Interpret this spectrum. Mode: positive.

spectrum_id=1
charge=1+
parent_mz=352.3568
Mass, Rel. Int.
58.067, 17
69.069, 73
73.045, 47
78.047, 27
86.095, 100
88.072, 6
Composition C23H46NO+; not identified further. A better scan would help confirm this. Retention time: 9.9 min.

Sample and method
Organism: Tunicata
Instrument: 6545 Q-TOF LC/MS
Preparation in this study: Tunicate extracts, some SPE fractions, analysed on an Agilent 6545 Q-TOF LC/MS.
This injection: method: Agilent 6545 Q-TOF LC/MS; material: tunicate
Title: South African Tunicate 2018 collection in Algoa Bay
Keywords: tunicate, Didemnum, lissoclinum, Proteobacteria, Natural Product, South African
